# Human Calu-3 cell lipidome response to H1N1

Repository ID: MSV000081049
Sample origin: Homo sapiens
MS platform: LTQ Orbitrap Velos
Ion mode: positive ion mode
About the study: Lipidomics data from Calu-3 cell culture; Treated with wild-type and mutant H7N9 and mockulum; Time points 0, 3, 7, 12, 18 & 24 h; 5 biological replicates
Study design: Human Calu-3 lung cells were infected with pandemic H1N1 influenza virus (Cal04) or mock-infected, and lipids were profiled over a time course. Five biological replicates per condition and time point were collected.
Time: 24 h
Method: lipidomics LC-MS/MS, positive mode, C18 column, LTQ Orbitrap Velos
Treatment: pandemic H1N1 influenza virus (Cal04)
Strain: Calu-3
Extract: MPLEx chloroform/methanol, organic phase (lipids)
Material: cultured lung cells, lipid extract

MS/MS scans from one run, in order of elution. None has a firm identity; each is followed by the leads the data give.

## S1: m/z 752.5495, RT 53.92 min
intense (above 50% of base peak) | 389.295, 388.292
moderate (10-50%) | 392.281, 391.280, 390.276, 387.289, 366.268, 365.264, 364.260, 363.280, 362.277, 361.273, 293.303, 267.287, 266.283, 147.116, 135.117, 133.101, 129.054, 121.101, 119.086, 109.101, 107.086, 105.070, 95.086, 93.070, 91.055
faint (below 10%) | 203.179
Best ion formula, uncertain: C43H77NO7P+. The selected precursor is its M+2 isotope peak.

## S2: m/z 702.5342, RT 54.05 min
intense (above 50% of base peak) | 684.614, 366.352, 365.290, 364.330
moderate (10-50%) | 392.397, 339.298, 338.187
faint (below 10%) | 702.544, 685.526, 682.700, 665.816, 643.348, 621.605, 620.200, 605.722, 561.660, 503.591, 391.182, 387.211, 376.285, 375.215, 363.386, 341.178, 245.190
Best ion formula, uncertain: C39H75NO7P+. The selected precursor is its M+2 isotope peak.

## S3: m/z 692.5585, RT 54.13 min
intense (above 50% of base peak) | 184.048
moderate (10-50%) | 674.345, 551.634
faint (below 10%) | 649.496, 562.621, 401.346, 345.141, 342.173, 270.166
Best ion formula, uncertain: C38H79NO7P+. This scan alone may not settle the call.

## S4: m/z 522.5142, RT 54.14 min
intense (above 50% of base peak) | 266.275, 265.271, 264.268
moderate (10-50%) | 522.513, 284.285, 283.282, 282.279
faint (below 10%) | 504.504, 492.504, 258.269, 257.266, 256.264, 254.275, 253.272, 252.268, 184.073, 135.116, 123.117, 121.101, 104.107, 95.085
Best ion formula, uncertain: C34H66NO2+. The selected precursor is its M+2 isotope peak.

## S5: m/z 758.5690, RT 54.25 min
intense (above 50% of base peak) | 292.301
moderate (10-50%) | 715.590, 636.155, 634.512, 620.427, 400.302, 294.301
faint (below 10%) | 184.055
Best ion formula, uncertain: C42H81NO8P+. This scan alone may not settle the call.
Fragment ions: 292.301 C20H38N+; 620.427 C32H63NO8P+
Structure candidates for C42H80NO8P [M+H]+, most likely first: CCCCCCCC=CCCCCCCCC(=O)NCCOP(=O)(O)OCC(O)COC(=O)CCCCCCCCCC=CCCCCCCCC (0.11); something else (0.89)

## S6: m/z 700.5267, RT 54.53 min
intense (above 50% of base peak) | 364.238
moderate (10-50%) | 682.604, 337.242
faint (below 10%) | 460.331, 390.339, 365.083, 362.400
Best ion formula, uncertain: C39H75NO7P+. Likely class: Glycerophospholipids. This scan alone may not settle the call.

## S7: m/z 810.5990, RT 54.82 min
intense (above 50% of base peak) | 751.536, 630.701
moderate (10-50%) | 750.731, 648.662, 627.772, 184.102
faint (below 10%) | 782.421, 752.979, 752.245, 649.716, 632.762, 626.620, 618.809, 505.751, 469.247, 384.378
Ion formula C46H85NO8P+; adduct and structure open. This scan alone may not settle the call. Much of the strong signal is not assigned to this ion.

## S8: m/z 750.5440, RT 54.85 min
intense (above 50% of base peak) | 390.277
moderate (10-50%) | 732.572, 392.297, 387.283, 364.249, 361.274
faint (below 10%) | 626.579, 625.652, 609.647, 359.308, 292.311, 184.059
Best ion formula, uncertain: C43H77NO7P+. Likely class: Glycerophospholipids.
Fragment ions: 361.274 C23H37O3+; 364.249 C21H34NO4+

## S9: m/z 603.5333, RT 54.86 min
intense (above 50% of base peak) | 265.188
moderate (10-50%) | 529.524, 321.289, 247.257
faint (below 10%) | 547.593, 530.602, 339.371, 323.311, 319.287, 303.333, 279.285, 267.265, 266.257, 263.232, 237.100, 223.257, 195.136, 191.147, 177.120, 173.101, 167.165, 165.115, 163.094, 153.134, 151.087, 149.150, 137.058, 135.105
Ion formula C39H71O4+; adduct and structure open. This scan alone may not settle the call.

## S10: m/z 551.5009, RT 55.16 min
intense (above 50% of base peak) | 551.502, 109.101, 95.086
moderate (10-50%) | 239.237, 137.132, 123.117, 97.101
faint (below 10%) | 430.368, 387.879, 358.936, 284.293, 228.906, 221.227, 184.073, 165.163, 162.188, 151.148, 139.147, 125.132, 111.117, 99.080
Ion formula C35H67O4+; adduct and structure open. Likely class: Glycerolipids.
Fragment ions: 95.086 C7H11+; 97.101 C7H13+; 109.101 C8H13+; 111.117 C8H15+; 123.117 C9H15+; 137.132 C10H17+; 151.148 C11H19+; 165.163 C12H21+; 221.227 C16H29+; 239.237 C16H31O+; 551.502 C35H67O4+ precursor

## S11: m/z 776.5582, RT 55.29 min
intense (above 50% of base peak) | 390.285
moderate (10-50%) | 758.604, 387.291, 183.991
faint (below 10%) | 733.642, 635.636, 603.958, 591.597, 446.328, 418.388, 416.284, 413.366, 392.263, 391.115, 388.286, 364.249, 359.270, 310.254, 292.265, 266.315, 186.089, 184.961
Best ion formula, uncertain: C45H79NO7P+.

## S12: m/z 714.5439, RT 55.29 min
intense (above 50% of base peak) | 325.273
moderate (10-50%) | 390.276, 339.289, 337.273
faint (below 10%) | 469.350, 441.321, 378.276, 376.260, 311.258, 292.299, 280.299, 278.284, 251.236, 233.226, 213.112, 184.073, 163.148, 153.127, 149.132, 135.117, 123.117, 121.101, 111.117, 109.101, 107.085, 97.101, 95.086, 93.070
C40H77NO7P+; most likely C40H76NO7P as [M+H]+. No structure assigned. Likely class: Glycerophospholipids.
Fragment ions: 95.086 C7H11+; 121.101 C9H13+; 135.117 C10H15+; 292.299 C20H38N+; 311.258 C19H35O3+; 325.273 C20H37O3+; 337.273 C21H37O3+; 339.289 C21H39O3+; 376.260 C19H39NO4P+; 378.276 C19H41NO4P+; 390.276 C20H41NO4P+

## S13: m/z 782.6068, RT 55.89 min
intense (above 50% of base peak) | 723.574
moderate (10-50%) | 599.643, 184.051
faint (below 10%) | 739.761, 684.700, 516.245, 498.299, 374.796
Best ion formula, uncertain: C45H85NO7P+. This scan alone may not settle the call.

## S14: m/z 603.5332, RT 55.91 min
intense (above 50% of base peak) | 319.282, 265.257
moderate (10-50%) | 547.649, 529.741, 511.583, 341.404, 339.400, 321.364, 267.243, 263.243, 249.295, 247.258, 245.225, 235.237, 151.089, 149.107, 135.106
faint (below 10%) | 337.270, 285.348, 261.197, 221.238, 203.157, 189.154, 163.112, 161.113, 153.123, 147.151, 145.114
Ion formula C39H71O4+; adduct and structure open. This scan alone may not settle the call.

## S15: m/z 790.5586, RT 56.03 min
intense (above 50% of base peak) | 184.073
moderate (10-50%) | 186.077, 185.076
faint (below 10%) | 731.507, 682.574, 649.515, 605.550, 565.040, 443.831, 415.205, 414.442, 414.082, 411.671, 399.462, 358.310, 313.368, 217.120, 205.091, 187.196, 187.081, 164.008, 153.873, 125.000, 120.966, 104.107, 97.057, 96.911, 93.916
A weak lead: PS 36:1, C42H80NO10P, [M+H]+. The call may need more than this one scan.
Fragment ions: 184.073 C5H15NO4P+; 605.550 C39H73O4+; 649.515 C36H74O7P+

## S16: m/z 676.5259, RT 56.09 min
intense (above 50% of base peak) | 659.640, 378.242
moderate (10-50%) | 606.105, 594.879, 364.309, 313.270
A weak lead: PE O-32:1, C37H74NO7P, [M+H]+.

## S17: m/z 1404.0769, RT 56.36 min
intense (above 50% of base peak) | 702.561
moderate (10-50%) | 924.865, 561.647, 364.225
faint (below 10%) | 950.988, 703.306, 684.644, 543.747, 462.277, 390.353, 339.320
Best ion formula, uncertain: C78H153N2O14P2+. This ion alone may not settle the call. Much of the strong signal is not assigned to this ion.

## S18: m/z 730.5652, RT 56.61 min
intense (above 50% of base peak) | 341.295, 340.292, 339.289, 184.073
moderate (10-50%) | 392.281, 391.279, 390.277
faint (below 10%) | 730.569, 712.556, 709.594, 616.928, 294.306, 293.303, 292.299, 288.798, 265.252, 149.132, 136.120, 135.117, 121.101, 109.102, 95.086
Best ion formula, uncertain: C41H79NO7P+. The selected precursor is its M+2 isotope peak.

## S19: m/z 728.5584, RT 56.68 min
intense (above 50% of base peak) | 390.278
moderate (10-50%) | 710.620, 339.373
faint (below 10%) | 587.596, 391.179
Probably PE 36:1, C41H80NO8P, as [M+H-H2O]+.
